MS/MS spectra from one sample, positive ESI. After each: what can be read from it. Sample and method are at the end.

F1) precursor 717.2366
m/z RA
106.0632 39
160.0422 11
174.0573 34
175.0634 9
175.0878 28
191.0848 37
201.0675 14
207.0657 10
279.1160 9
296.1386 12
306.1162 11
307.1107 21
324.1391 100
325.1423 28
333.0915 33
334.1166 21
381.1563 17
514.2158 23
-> Ion C32H41N6O9S2+, likely [M+H]+ of C32H40N6O9S2; structure open. Class: Carboxylic acids and derivatives. Estimated probability 0.86. RT = 4.0 min.
Peak formulas, by exact mass: 160.0422: C6H10NO2S+ | 174.0573: C7H12NO2S+
Chance of each structure for C32H40N6O9S2 [M+H]+: CC1(C)SC(CN(C(=O)O)C(=O)C(NC(=O)C(NC(=O)C(N)c2ccccc2)C2NC(C(=O)O)C(C)(C)S2)c2ccccc2)NC1C(=O)O: 40% | CC1(C)SC(C(NC(=O)C(NC(=O)C(NC(=O)C(N)c2ccccc2)C2NC(C(=O)O)C(C)(C)S2)c2ccccc2)C(=O)O)NC1C(=O)O: 16% | none of these: 44%

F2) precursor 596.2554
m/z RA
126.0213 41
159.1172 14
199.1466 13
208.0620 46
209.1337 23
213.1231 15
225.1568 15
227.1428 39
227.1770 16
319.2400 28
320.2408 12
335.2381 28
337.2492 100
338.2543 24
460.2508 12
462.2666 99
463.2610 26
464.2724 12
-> Ion formula C26H46NO10S2+; adduct and structure open. Class: Steroids and steroid derivatives. Estimated probability 0.97. RT = 4.1 min.
Peak formulas, by exact mass: 126.0213: C2H8NO3S+ | 159.1172: C12H15+ | 199.1466: C15H19+ | 208.0620: C7H14NO4S+ | 227.1428: C16H19O+ | 319.2400: C24H31+

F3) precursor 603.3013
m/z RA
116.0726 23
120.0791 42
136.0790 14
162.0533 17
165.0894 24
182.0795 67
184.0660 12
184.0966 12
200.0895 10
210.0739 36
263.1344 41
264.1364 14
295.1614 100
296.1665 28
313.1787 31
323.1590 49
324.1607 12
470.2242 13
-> Tentative composition C30H43N4O9+. Estimated probability 0.69. RT = 4.1 min.
Peak formulas, by exact mass: 162.0533: C7H6N4O+• | 165.0894: C8H11N3O+• | 184.0966: C9H14NO3+ | 263.1344: C9H19N4O5+ | 295.1614: C10H23N4O6+ | 313.1787: C20H25O3+ | 323.1590: C16H23N2O5+ | 470.2242: C22H34N2O9+•

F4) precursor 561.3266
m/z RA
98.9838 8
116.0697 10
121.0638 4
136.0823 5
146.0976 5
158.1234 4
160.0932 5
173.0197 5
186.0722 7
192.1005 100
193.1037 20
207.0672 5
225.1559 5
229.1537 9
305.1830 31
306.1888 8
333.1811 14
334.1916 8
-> Ion C29H45N4O7+, likely [M+H]+ of C29H44N4O7; structure open. Estimated probability 0.88. RT = 4.1 min.
Peak formulas, by exact mass: 116.0697: C5H10NO2+ | 121.0638: C8H9O+ | 173.0197: C5H5N2O5+ | 186.0722: C3H12N3O6+ | 192.1005: C11H14NO2+ | 225.1559: C7H21N4O4+ | 229.1537: C11H21N2O3+ | 333.1811: C18H25N2O4+

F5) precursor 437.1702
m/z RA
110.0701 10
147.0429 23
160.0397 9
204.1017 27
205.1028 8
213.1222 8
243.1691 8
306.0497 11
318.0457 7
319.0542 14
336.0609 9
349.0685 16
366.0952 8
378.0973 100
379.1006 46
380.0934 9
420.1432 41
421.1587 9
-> Tentative composition C24H25N2O6+. This spectrum alone may not be enough to confirm it. Estimated probability 0.51. RT = 4.2 min.
Peak formulas, by exact mass: 147.0429: C9H7O2+ | 160.0397: C9H6NO2+ | 204.1017: C12H14NO2+ | 213.1222: C10H17N2O3+ | 306.0497: C18H10O5+• | 349.0685: C20H13O6+ | 366.0952: C20H16NO6+ | 378.0973: C21H16NO6+ | 420.1432: C24H22NO6+

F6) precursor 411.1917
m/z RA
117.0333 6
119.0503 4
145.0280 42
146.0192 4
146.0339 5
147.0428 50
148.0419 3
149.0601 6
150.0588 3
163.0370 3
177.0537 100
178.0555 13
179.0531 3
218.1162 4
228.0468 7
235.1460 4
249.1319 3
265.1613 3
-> Likely COc1cc(C=CC(=O)NCCCCNC(=O)C=Cc2ccc(O)cc2)ccc1O (C23H26N2O5, [M+H]+). Class: Cinnamic acids and derivatives. Estimated probability 0.77. RT = 4.2 min.
Peak formulas, by exact mass: 117.0333: C8H5O+ | 145.0280: C9H5O2+ | 147.0428: C9H7O2+ coumaroyl acylium | 149.0601: C9H9O2+ | 177.0537: C10H9O3+ feruloyl acylium
Chance of each structure for C23H26N2O5 [M+H]+: COc1cc(C=CC(=O)NCCCCNC(=O)C=Cc2ccc(O)cc2)ccc1O: 77% | none of these: 23%

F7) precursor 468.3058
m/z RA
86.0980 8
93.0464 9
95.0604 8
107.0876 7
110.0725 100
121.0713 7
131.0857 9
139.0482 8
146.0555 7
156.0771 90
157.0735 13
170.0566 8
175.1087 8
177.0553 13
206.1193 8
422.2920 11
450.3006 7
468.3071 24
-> Tentative composition C24H42N3O6+. Class: Carboxylic acids and derivatives. Estimated probability 0.60. RT = 4.3 min.
Peak formulas, by exact mass: 95.0604: C5H7N2+ | 131.0857: C10H11+ | 146.0555: C4H8N3O3+ | 156.0771: C6H10N3O2+ | 177.0553: C10H9O3+ | 468.3071: precursor
Chance of each structure for C24H41N3O6 [M+H]+: CCCCCCCCC1OOC(CCCCCCCC(=O)NC(Cc2cnc[nH]2)C(=O)O)O1 (in silico): 10% | none of these: 90%

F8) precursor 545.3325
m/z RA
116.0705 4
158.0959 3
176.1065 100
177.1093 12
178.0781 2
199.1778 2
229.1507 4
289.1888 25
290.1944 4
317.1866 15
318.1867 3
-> Ion C29H45N4O6+, likely [M+H]+ of C29H44N4O6; structure open. Estimated probability 0.78. RT = 4.4 min.
Peak formulas, by exact mass: 116.0705: C5H10NO2+ | 176.1065: C11H14NO+ | 289.1888: C17H25N2O2+ | 317.1866: C18H25N2O3+

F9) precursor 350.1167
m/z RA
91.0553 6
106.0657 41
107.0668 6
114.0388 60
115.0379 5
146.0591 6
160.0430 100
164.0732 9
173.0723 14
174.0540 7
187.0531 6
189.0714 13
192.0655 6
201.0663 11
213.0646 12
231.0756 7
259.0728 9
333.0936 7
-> [M+H]+ of C16H19N3O4S; probably Ampicillin, CC1(C)SC2C(NC(=O)C(N)c3ccccc3)C(=O)N2C1C(=O)O or a near isomer. Estimated probability 0.87. RT = 4.5 min.
Peak formulas, by exact mass: 106.0657: C7H8N+ | 115.0379: C5H7O3+ | 146.0591: C9H8NO+ | 160.0430: C6H10NO2S+ | 164.0732: C6H14NO2S+ | 174.0540: C10H8NO2+ | 192.0655: C10H10NO3+ | 201.0663: C11H9N2O2+ | 213.0646: C12H9N2O2+ | 231.0756: C12H11N2O3+ | 259.0728: C10H15N2O4S+
Chance of each structure for C16H19N3O4S [M+H]+: Ampicillin, CC1(C)SC2C(NC(=O)C(N)c3ccccc3)C(=O)N2C1C(=O)O: 87% | none of these: 13%

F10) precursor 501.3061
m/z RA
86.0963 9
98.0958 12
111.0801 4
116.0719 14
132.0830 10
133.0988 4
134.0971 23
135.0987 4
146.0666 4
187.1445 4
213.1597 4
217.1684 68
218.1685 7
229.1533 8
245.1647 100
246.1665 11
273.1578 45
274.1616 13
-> Ion C27H41N4O5+, likely [M+H]+ of C27H40N4O5; structure open. A better scan would help confirm this. Estimated probability 0.71. RT = 4.5 min.
Peak formulas, by exact mass: 86.0963: C5H12N+ | 98.0958: C6H12N+ | 111.0801: C7H11O+ | 134.0971: C9H12N+ | 187.1445: C9H19N2O2+ | 213.1597: C11H21N2O2+ | 217.1684: C14H21N2+ | 229.1533: C11H21N2O3+ | 245.1647: C15H21N2O+ | 273.1578: C16H21N2O2+

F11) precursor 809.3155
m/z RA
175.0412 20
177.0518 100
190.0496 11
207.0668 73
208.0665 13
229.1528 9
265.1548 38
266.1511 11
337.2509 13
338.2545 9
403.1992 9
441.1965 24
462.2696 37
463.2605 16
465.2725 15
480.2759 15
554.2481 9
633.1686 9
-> Tentative composition C41H49N2O15+. A better scan would help confirm this. Estimated probability 0.81. RT = 4.5 min.
Peak formulas, by exact mass: 190.0496: C10H8NO3+ | 207.0668: C14H9NO+• | 229.1528: C11H21N2O3+ | 265.1548: C14H21N2O3+ | 266.1511: C15H22O4+• | 337.2509: C24H33O+ | 338.2545: C16H36NO6+ | 403.1992: C25H27N2O3+ | 465.2725: C28H37N2O4+ | 633.1686: C32H29N2O12+

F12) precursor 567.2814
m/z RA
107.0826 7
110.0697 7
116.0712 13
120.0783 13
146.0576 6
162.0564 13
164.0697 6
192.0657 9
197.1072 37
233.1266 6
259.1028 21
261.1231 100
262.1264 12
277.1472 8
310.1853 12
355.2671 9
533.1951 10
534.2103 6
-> Low-mass fragments fit 116.0712 C5H10NO2+. No formula scored well. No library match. RT = 4.6 min

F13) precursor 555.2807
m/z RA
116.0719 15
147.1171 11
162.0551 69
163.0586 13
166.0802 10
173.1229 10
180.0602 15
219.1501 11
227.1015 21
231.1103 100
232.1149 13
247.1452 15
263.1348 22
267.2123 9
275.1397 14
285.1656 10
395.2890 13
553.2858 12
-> Ion C29H39N4O7+, likely [M+H]+ of C29H38N4O7; structure open. A better scan would help confirm this. Estimated probability 0.81. RT = 4.9 min.
Peak formulas, by exact mass: 147.1171: C11H15+ | 162.0551: C9H8NO2+ | 180.0602: C4H10N3O5+ | 219.1501: C13H19N2O+ | 227.1015: C10H15N2O4+ | 247.1452: C14H19N2O2+ | 263.1348: C9H19N4O5+ | 275.1397: C15H19N2O3+ | 285.1656: C10H25N2O7+
Chance of each structure for C29H38N4O7 [M+H]+: CC(C)CC(N)C(=O)NC(C(=O)NC(Cc1ccccc1)C(=O)N1CCCC1C(=O)O)C(O)c1ccc(O)cc1 (in silico): 11% | none of these: 89%

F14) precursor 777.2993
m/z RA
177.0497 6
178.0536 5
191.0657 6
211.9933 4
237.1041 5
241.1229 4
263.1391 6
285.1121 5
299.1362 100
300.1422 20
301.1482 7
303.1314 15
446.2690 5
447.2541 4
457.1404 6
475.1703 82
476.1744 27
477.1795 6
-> Tentative composition C39H45N4O13+. Estimated probability 0.73. RT = 4.9 min.
Peak formulas, by exact mass: 177.0497: C5H9N2O5+ | 191.0657: C6H11N2O5+ | 241.1229: C16H17O2+ | 263.1391: C14H19N2O3+ | 475.1703: C23H27N2O9+

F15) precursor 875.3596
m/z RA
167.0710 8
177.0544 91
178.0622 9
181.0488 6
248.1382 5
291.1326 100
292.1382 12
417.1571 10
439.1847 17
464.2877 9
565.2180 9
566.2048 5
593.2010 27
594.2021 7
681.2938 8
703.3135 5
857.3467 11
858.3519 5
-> Tentative composition C46H55N2O15+. Estimated probability 0.53. RT = 4.9 min.
Peak formulas, by exact mass: 167.0710: C9H11O3+ | 177.0544: C10H9O3+ | 181.0488: C9H9O4+ | 291.1326: C15H19N2O4+ | 439.1847: C24H27N2O6+ | 593.2010: C32H33O11+ | 857.3467: C46H53N2O14+

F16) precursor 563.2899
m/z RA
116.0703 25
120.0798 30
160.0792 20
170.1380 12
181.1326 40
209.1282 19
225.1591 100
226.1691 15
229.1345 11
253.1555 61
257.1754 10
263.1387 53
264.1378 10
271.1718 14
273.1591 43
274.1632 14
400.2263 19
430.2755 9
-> Tentative composition C28H43N4O6S+. Estimated probability 0.53. RT = 4.9 min.
Peak formulas, by exact mass: 116.0703: C5H10NO2+ | 120.0798: C8H10N+ | 160.0792: C7H14NOS+ | 181.1326: C10H17N2O+ | 209.1282: C11H17N2O2+ | 225.1591: C12H21N2O2+ | 229.1345: C14H17N2O+ | 253.1555: C13H21N2O3+ | 263.1387: C14H19N2O3+ | 271.1718: C15H27O2S+ | 273.1591: C16H21N2O2+

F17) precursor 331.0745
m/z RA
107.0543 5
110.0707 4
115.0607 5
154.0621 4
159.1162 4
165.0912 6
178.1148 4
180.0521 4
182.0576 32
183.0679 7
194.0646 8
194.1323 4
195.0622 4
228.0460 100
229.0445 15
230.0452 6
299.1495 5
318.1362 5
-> Tentative composition C16H15N2O4S+. Estimated probability 0.64. RT = 5.0 min.
Peak formulas, by exact mass: 182.0576: C9H10O4+• | 228.0460: C13H10NOS+

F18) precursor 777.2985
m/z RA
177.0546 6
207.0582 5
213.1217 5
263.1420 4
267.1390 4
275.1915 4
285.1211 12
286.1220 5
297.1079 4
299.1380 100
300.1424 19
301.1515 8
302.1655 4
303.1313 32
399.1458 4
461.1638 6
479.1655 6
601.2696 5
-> Ion C39H45N4O13+, likely [M+H]+ of C39H44N4O13; structure open. A better scan would help confirm this. Estimated probability 0.72. RT = 5.0 min.
Peak formulas, by exact mass: 177.0546: C10H9O3+ | 213.1217: C10H17N2O3+ | 263.1420: C19H19O+ | 285.1211: C16H17N2O3+ | 299.1380: C17H19N2O3+ | 479.1655: C22H27N2O10+

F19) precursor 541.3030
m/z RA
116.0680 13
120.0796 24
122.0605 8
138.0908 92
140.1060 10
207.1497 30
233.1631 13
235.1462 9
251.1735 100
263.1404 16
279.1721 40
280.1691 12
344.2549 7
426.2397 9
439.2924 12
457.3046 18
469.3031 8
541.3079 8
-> Tentative composition C29H41N4O6+. A better scan would help confirm this. Estimated probability 0.73. RT = 5.1 min.
Peak formulas, by exact mass: 120.0796: C8H10N+ | 122.0605: C7H8NO+ | 138.0908: C8H12NO+ | 140.1060: C8H14NO+ | 207.1497: C12H19N2O+ | 233.1631: C14H21N2O+ | 235.1462: C18H19+ | 251.1735: C14H23N2O2+ | 280.1691: C19H22NO+ | 344.2549: C17H34N3O4+ | 426.2397: C24H32N3O4+ | 457.3046: C27H41N2O4+

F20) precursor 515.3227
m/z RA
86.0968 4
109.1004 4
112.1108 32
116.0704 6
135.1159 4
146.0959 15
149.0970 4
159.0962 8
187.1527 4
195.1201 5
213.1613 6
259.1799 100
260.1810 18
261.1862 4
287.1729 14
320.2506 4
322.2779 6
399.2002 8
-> Tentative composition C28H43N4O5+. A better scan would help confirm this. Estimated probability 0.84. RT = 5.1 min.
Peak formulas, by exact mass: 86.0968: C5H12N+ | 109.1004: C8H13+ | 112.1108: C7H14N+ | 116.0704: C5H10NO2+ | 135.1159: C10H15+ | 146.0959: C10H12N+ | 259.1799: C16H23N2O+ | 399.2002: C21H27N4O4+

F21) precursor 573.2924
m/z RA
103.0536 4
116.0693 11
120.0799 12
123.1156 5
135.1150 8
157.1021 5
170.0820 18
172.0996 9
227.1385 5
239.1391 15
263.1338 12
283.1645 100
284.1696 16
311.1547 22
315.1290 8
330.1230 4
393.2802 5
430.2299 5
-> Tentative composition C29H41N4O8+. A better scan would help confirm this. Estimated probability 0.72. RT = 5.1 min.
Peak formulas, by exact mass: 103.0536: C8H7+ | 120.0799: C8H10N+ | 123.1156: C9H15+ | 170.0820: C8H12NO3+ | 227.1385: C11H19N2O3+ | 239.1391: C12H19N2O3+ | 263.1338: C9H19N4O5+ | 283.1645: C14H23N2O4+ | 315.1290: C12H19N4O6+ | 393.2802: C27H37O2+

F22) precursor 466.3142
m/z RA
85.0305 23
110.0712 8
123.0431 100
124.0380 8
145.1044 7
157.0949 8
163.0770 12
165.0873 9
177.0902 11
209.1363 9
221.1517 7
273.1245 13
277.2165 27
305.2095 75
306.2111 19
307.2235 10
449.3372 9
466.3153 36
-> Tentative composition C26H44NO6+. Estimated probability 0.84. RT = 5.2 min.
Peak formulas, by exact mass: 123.0431: C7H7O2+ | 124.0380: C6H6NO2+ | 177.0902: C11H13O2+ | 221.1517: C14H21O2+ | 277.2165: C18H29O2+ | 305.2095: C19H29O3+ | 466.3153: precursor

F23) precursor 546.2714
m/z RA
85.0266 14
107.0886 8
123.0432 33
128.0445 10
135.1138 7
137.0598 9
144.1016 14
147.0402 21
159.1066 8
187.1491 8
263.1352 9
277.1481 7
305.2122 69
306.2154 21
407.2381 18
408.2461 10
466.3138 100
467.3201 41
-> Ion C26H44NO9S+, likely [M+H]+ of C26H43NO9S; structure open. Estimated probability 0.90. RT = 5.3 min.
Peak formulas, by exact mass: 123.0432: C7H7O2+ | 137.0598: C8H9O2+ | 144.1016: C7H14NO2+ | 466.3138: C26H44NO6+
Chance of each structure for C26H43NO9S [M+H]+: C[N+](C)(C)CC(CC(=O)[O-])OC(=O)CCCCCCCCCCCCc1cc(O)cc(OS(=O)(=O)O)c1 (in silico): 22% | none of these: 78%

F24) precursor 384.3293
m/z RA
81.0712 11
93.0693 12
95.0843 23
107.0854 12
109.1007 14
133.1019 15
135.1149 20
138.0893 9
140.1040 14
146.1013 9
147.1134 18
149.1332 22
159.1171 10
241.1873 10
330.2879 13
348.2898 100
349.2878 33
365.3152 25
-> Low-mass fragments fit 159.1171 C12H15+, 149.1332 C11H17+, 133.1019 C10H13+, 109.1007 C8H13+, 107.0854 C8H11+, 93.0693 C7H9+. No formula scored well. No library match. RT = 5.3 min

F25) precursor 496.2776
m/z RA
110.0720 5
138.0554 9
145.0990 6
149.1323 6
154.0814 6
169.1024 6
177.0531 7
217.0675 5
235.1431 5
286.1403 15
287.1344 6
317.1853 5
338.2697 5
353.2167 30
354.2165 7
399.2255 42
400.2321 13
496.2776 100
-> Ion C26H39N3NaO5+, likely [M+Na]+ of C26H39N3O5; structure open. Another ion of the same compound would help confirm this. Estimated probability 0.77. RT = 5.3 min.
Peak formulas, by exact mass: 138.0554: C7H8NO2+ | 149.1323: C11H17+ | 154.0814: C3H12N3O4+ | 235.1431: C13H19N2O2+ | 287.1344: C14H20N2NaO3+ | 338.2697: C20H36NO3+ | 496.2776: precursor

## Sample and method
Sample origin: Mus musculus
Mass spectrometer: maXis
Preparation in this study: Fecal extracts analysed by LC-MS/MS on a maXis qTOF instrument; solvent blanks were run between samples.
Study design: Mouse fecal samples were collected longitudinally before and after antibiotic treatment, with mice gavaged with different bile acids. The design follows each mouse over time: pre-antibiotic, during treatment, and recovery.
This injection: treatment: antibiotics (ampicillin, vancomycin, neomycin, metronidazole) and bile acid gavage; material: feces; time: week 2, t=0; method: maXis qTOF, LC-MS/MS
Data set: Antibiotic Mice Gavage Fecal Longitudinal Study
